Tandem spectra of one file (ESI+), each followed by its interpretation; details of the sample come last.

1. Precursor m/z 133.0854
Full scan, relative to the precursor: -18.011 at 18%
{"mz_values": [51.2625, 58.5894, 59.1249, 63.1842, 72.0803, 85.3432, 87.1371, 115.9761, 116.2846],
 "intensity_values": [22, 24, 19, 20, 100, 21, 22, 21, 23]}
Ion formula C6H13O3+; adduct and structure open. This scan alone may not settle the call. Some main peaks are unassigned, so the spectrum may be mixed. Observed at 668 s. Energy setting: 35.

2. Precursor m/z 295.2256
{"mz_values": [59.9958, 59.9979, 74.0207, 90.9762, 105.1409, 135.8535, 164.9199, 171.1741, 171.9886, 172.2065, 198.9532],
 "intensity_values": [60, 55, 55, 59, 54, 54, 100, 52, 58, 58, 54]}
Ion formula C18H31O3+; adduct and structure open. This scan alone may not settle the call. Some main peaks are unassigned, so the spectrum may be mixed. The spectrum may be mixed. Observed at 668 s. Energy setting: 35.

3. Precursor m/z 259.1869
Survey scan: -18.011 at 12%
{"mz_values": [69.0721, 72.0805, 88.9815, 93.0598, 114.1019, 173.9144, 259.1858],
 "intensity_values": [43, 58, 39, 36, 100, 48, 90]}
Ion formula C10H23N6O2+; adduct and structure open. This scan alone may not settle the call. Observed at 669 s. Energy setting: 35.

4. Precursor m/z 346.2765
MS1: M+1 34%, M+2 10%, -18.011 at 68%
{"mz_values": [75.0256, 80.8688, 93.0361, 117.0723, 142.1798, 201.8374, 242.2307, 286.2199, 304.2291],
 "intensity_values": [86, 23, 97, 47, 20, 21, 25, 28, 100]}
Losses from the precursor: C3H6 to 304.2291. Ranked ion formulas (unconfirmed): C19H40NO2S+, score 0.11. Observed at 669 s. Energy setting: 35.

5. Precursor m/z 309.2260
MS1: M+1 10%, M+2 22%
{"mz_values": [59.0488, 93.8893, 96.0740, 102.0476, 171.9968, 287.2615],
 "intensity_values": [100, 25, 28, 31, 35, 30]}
Tentatively PPG (5), CC(O)COC(C)COC(C)COC(C)COC(C)CO (C15H32O6, [M+H]+). Observed at 670 s. Energy setting: 35.

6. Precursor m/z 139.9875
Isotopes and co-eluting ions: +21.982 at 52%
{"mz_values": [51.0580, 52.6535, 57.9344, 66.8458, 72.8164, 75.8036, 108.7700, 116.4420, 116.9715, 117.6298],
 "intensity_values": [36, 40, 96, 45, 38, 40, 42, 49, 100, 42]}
Reads as inorganic or metal-containing ion. This scan alone may not settle the call. Observed at 671 s. Energy setting: 35.

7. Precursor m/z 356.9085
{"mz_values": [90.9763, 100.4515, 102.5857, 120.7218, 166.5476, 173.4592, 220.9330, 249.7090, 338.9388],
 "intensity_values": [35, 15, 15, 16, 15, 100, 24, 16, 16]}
Reads as inorganic or metal-containing ion. This scan alone may not settle the call. Observed at 672 s. Energy setting: 35.

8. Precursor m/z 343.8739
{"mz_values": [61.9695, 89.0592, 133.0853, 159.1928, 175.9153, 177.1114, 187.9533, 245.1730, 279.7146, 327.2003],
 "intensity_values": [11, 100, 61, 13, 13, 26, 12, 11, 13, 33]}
No confident match or formula. The spectrum may be mixed. Observed at 673 s. Energy setting: 35.

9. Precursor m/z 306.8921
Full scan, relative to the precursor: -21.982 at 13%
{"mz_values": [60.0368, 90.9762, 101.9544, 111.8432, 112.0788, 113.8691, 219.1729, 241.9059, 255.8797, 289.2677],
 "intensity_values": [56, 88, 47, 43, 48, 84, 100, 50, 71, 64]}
Reads as inorganic or metal-containing ion. This scan alone may not settle the call. Observed at 673 s. Energy setting: 35.

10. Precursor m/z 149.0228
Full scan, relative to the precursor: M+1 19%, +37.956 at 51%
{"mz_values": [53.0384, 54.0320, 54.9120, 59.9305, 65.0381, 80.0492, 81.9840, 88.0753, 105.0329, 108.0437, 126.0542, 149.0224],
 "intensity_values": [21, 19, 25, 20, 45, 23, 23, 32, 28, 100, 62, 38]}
Ion formula C8H5O3+; adduct and structure open. This scan alone may not settle the call. Some main peaks are unassigned, so the spectrum may be mixed. Observed at 674 s. Energy setting: 35.

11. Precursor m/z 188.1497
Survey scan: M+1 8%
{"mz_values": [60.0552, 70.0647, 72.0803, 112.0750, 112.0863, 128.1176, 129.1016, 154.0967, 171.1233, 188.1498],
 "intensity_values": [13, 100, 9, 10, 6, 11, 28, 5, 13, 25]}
Tentatively 2-amino-5-(diaminomethylideneamino)-N-methylpentanamide, CNC(=O)C(N)CCCN=C(N)N (C7H17N5O, [M+H]+). Likely class: Carboxylic acids and derivatives. Observed at 674 s. Energy setting: 35.
Chance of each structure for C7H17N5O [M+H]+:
2-amino-5-(diaminomethylideneamino)-N-methylpentanamide, CNC(=O)C(N)CCCN=C(N)N, p=63%
not listed, p=37%
Peak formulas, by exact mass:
70.0647 C4H8N+
72.0803 C4H10N+
112.0863 C5H10N3+ (C2H8N2O lost)
128.1176 C6H14N3+ (CH4N2O lost)
129.1016 C6H13N2O+ (CH5N3 lost)
171.1233 C7H15N4O+ (NH3 lost)
188.1498 precursor

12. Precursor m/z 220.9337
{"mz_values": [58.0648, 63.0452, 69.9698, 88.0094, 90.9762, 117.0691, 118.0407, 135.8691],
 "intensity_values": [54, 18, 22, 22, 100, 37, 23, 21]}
No confident match or formula. Observed at 675 s. Energy setting: 35.

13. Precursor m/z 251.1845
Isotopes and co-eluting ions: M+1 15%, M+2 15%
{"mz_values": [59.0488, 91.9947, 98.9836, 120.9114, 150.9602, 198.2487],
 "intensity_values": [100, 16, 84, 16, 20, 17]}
Tentative composition C12H27O5+. This scan alone may not settle the call. Some main peaks are unassigned, so the spectrum may be mixed. Observed at 676 s. Energy setting: 35.

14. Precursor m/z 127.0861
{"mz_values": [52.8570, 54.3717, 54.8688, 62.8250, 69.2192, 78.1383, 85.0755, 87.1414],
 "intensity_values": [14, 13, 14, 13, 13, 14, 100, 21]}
Ion formula C6H11N2O+; adduct and structure open. This scan alone may not settle the call. The spectrum may be mixed. Observed at 679 s. Energy setting: 35.

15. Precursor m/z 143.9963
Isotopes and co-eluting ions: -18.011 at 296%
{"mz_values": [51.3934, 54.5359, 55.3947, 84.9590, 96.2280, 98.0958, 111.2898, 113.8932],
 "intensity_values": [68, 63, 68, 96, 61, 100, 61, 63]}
Reads as inorganic or metal-containing ion. This scan alone may not settle the call. Observed at 681 s. Energy setting: 35.

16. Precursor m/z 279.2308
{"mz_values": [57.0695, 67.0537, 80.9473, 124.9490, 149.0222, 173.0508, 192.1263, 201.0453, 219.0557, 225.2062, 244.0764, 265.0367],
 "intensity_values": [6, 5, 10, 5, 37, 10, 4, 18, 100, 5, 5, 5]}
Tentative composition C18H31O2+. Another ion of the same compound would help confirm this. Some main peaks are unassigned, so the spectrum may be mixed. The spectrum may be mixed. Observed at 681 s. Energy setting: 35.

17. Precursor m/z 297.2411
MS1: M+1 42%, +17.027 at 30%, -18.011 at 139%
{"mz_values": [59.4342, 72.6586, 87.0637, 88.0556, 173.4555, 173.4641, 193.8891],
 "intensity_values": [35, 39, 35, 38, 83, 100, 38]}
Tentative composition C18H33O3+. Some main peaks are unassigned, so the spectrum may be mixed. Observed at 682 s. Energy setting: 35.

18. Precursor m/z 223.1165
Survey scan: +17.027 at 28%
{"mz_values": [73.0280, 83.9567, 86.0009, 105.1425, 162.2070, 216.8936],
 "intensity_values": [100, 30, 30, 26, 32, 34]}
Ion formula C9H19O6+; adduct and structure open. This scan alone may not settle the call. Observed at 682 s. Energy setting: 35.

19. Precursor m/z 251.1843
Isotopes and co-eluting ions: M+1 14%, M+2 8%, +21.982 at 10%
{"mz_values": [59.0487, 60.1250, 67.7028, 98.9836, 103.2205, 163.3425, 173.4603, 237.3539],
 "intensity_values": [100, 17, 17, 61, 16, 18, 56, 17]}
Ion formula C12H27O5+; adduct and structure open. This scan alone may not settle the call. Some main peaks are unassigned, so the spectrum may be mixed. Observed at 683 s. Energy setting: 35.

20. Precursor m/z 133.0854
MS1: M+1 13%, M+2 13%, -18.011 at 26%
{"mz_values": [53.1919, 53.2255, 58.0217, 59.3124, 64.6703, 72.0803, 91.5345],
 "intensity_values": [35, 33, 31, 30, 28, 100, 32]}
Ion formula C6H13O3+; adduct and structure open. This scan alone may not settle the call. Some main peaks are unassigned, so the spectrum may be mixed. Observed at 684 s. Energy setting: 35.

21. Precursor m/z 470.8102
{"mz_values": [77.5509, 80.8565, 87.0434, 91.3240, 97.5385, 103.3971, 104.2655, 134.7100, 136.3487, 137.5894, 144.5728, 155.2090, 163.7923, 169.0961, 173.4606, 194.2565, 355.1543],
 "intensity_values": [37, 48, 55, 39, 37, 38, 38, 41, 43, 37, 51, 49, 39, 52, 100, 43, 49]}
Reads as inorganic or metal-containing ion. This scan alone may not settle the call. The spectrum may be mixed. Observed at 685 s. Energy setting: 35.

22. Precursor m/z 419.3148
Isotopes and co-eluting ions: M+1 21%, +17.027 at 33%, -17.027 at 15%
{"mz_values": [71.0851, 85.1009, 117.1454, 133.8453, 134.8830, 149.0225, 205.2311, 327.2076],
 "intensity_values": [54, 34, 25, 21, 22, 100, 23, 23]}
Ion formula C26H43O4+; adduct and structure open. Likely class: Benzene and substituted derivatives. This scan alone may not settle the call. Observed at 686 s. Energy setting: 35.
Chance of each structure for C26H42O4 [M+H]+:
Diisononyl phthalate, CC(C)CCCCCCOC(=O)c1ccccc1C(=O)OCCCCCCC(C)C, p=19%
Octyl decyl phthalate, CCCCCCCCCCOC(=O)c1ccccc1C(=O)OCCCCCCCC, p=4%
CC(C)CCCCCCCCCCCOC(=O)c1ccccc1C(=O)OCC(C)C, p=3%
not listed, p=74%
Peak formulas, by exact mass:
71.0851 C5H11+
85.1009 C6H13+
149.0225 C8H5O3+

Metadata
Source: Homo sapiens
Instrument: Obitrap ID-X Tribrid
Study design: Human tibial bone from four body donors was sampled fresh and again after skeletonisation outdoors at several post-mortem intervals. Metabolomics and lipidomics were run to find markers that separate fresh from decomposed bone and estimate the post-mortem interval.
Material: tibial bone
Decomposition stage: Fresh
Method: HILIC, positive ESI, metabolomics
Clinical group: deceased body donor
Time: 2-10 days (fresh, pre-placement)
Title: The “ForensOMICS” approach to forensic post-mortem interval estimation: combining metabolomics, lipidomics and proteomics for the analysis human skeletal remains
